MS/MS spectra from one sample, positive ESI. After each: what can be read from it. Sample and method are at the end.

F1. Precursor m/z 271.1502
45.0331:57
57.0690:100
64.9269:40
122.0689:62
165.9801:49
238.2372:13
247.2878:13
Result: Fragments with one fitting formula: 57.0690 C4H9+, 45.0331 C2H5O+. No confident formula. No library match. RT = 14.9 min CE 20.

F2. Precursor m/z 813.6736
124.9976:4
184.0706:100 C5H15NO4P+
185.0746:8
186.0761:2
811.5948:5
811.6505:2
813.6730:14 precursor
Result: Likely the lipid SM 42:2;O2 (C47H93N2O6P, [M+H]+). A better scan would help confirm this. RT = 14.9 min CE 20.

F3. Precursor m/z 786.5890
124.9968:4
184.0707:100 C5H15NO4P+
185.0744:3
784.5729:11
786.5887:13 precursor
Result: Best ion formula, uncertain: C44H85NO8P+. Class: Glycerophospholipids. A better scan would help confirm this. RT = 14.9 min CE 20.

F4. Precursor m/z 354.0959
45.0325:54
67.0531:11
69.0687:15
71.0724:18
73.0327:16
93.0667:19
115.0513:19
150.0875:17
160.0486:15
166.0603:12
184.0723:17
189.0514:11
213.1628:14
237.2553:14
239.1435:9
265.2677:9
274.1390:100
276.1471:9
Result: The ion is C16H20NO6S+. A better scan would help confirm this. Much of the strong signal is not assigned to this ion. RT = 14.9 min CE 20.

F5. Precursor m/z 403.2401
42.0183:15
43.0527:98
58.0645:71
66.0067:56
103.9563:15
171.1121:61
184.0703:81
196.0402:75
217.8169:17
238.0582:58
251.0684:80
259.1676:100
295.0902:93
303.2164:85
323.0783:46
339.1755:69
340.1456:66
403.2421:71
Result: Fragments with one fitting formula: 58.0645 C3H8N+, 43.0527 C3H7+. No confident formula. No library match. RT = 14.9 min CE 20.

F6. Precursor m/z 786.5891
124.9979:4 C2H6O4P+
184.0707:100 C5H15NO4P+
185.0733:7
784.5721:9
786.5883:14 precursor
Result: Best ion formula, uncertain: C44H85NO8P+. A better scan would help confirm this. RT = 14.9 min CE 20.

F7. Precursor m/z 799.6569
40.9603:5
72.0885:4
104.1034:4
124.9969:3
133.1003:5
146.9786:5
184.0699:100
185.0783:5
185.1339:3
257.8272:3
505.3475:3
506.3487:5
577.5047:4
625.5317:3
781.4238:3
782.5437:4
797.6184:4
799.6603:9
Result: Best ion formula, uncertain: C46H92N2O6P+. RT = 14.9 min CE 20.

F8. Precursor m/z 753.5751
109.1003:80 C8H13+
177.1596:55
184.0708:96
184.1131:28 C13H14N+
184.1467:26
193.9270:50
244.9446:58
396.3153:59
409.2880:32
570.5099:100
695.4536:26
695.5109:43 C37H73N2NaO6P+ (C4H10 lost)
701.1842:46
725.5531:33 C39H79N2NaO6P+ (C2H4 lost)
726.5483:51
726.5870:26
737.3735:49
753.5842:87 precursor
Result: Best ion formula, uncertain: C41H83N2NaO6P+. Another ion of the same compound would help confirm this. RT = 14.9 min CE 20.

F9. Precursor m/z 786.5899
124.9977:4
184.0709:100 C5H15NO4P+
185.0731:3
784.5717:10
786.5895:15 precursor
Result: The ion is C44H85NO8P+. Class: Glycerophospholipids. A better scan would help confirm this. RT = 14.9 min CE 20.

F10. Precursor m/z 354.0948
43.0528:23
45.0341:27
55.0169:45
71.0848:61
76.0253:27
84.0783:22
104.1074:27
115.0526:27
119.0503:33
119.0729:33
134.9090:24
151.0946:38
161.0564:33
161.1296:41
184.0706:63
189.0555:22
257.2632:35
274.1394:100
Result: Precursor loses SO3 to 274.1394. Fragments with one fitting formula: 104.1074 C5H14NO+, 71.0848 C5H11+, 55.0169 C3H3O+, 45.0341 C2H5O+, 43.0528 C3H7+. Tentative formulas, best first: C11H20N3O8S+, score 0.11. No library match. RT = 14.9 min CE 20.

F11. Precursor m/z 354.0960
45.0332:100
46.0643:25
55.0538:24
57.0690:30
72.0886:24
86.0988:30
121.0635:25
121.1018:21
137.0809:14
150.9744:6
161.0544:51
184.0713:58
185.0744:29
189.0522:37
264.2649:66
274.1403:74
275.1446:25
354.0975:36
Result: Precursor loses SO3 to 274.1403. Fragments with one fitting formula: 121.1018 C9H13+, 57.0690 C4H9+, 55.0538 C4H7+, 46.0643 C2H8N+, 45.0332 C2H5O+. No confident formula. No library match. RT = 14.9 min CE 20.

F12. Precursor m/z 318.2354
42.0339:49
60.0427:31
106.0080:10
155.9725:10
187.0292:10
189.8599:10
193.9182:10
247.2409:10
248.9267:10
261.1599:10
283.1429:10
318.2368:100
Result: Fragments with one fitting formula: 60.0427 C2H6NO+, 42.0339 C2H4N+. No confident formula. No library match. RT = 14.9 min CE 20.

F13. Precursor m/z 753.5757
45.0331:23 C2H5O+
57.0686:33 C4H9+
146.9805:23
184.0707:100
185.0766:26
365.1025:27
371.2917:25
385.1677:20
504.4930:30
515.1751:19
568.1902:19
570.5134:22
627.2791:23
705.5693:25
725.5485:52 C39H79N2NaO6P+ (C2H4 lost)
750.3377:29
751.5093:21
753.5751:70
Result: Best ion formula, uncertain: C41H83N2NaO6P+. Class: Sphingolipids. Another ion of the same compound would help confirm this. RT = 14.9 min CE 20.

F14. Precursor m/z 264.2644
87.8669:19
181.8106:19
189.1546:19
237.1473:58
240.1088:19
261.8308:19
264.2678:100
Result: Best ion formula, uncertain: C18H34N+. May be an in-source fragment. Much of the strong signal is not assigned to this ion. RT = 14.9 min CE 20.

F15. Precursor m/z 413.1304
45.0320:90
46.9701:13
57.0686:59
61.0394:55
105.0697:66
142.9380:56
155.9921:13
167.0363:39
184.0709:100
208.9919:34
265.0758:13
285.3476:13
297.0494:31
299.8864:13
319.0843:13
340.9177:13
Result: Fragments with one fitting formula: 57.0686 C4H9+, 45.0320 C2H5O+. No confident formula. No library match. RT = 14.9 min CE 20.

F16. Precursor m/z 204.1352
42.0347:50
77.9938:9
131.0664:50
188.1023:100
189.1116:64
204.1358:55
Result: The ion is C13H18NO+. A better scan would help confirm this. RT = 15.0 min CE 20.

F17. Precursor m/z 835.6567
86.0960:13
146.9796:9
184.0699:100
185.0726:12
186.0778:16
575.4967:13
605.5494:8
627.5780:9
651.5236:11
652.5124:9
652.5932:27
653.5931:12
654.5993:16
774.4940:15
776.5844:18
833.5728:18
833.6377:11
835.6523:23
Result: The ion is C47H93N2NaO6P+. Another ion of the same compound would help confirm this. RT = 15.0 min CE 20.

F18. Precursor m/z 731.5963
124.9968:5 C4HN2O3+
166.0588:2
184.0712:100 C5H15NO4P+
185.0739:4
210.9436:2
264.2656:3
293.2062:2
630.6053:2
729.5819:3
731.5991:11 precursor
Result: The ion is C41H84N2O6P+. Class: Sphingolipids. A better scan would help confirm this. RT = 15.0 min CE 20.

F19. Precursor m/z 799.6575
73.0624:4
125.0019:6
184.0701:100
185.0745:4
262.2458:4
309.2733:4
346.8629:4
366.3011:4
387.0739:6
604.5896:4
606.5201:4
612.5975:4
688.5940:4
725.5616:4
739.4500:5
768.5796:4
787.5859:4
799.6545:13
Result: Best ion formula, uncertain: C46H92N2O6P+. RT = 15.0 min CE 20.

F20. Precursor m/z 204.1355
55.0158:25 C3H3O+
67.9554:4
77.0486:4
106.9161:4
107.0709:9
120.0798:22 C8H10N+ (C5H8O lost)
146.0952:18 C10H12N+ (C3H6O lost)
188.1042:49 C12H14NO+ (CH4 lost)
189.1109:17
204.1349:100 precursor
Result: Likely formula C13H17NO ([M+H]+, ion C13H18NO+). A better scan would help confirm this. RT = 15.0 min CE 20.

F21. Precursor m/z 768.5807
146.9819:8 C4H4O4P+
184.0704:100 C5H15NO4P+
185.0745:9
212.0566:10
218.1025:7
264.2632:8
299.2875:9
361.2720:7 C23H37O3+
464.3809:7 C25H55NO4P+
542.4810:9
563.4979:7
584.5353:6
601.0349:6
627.5194:5
656.7599:5
723.0361:8
726.6281:8
768.5826:15 precursor
Result: Best ion formula, uncertain: C44H83NO7P+. RT = 15.0 min CE 20.

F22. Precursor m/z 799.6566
44.0569:6
61.0373:4
124.9990:4
146.9865:4
184.0706:100 C5H15NO4P+
185.0735:2
204.0836:3
249.1447:4
309.2701:3
473.2455:4
516.2647:4
666.4739:5
687.5556:5
740.1855:2
759.5258:3
763.1915:3
782.5560:3
799.6529:13
Result: Likely the lipid SM 41:2;O2 (C46H91N2O6P, [M+H]+). RT = 15.0 min CE 20.

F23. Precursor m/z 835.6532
81.0717:33
146.9817:27
184.0709:68
262.1739:16 C14H25NNaO2+
467.0327:14
487.2223:15
577.5160:31
651.5281:15
652.5951:100
653.5941:31
654.6170:20
656.6222:15
721.5665:18
723.5697:18
774.5640:37
776.5897:25 C44H84NNaO6P+ (C3H9N lost)
833.5644:22
835.6570:76 precursor
Result: Likely the lipid SM 42:2;O2 (C47H93N2O6P, [M+Na]+). Another ion of the same compound would help confirm this. RT = 15.0 min CE 20.

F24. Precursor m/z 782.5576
124.9993:2
146.9789:6
184.0702:100 C5H15NO4P+
597.4771:2
721.2535:2
721.4733:2
723.4794:2
780.5422:4
782.5552:15
Result: Best ion formula, uncertain: C44H81NO8P+. Class: Glycerophospholipids. RT = 15.0 min CE 20.

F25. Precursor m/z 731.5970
86.0944:2
184.0711:100 C5H15NO4P+
185.0735:8
290.0801:3
314.0778:2
393.2883:2
731.5931:21
Result: The ion is C41H84N2O6P+. Class: Sphingolipids. A better scan would help confirm this. RT = 15.0 min CE 20.

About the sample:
Species: Homo sapiens
Mass spectrometer: Bruker TIMS tof MS
Material: urine
Extract: FASP filtrate
Sample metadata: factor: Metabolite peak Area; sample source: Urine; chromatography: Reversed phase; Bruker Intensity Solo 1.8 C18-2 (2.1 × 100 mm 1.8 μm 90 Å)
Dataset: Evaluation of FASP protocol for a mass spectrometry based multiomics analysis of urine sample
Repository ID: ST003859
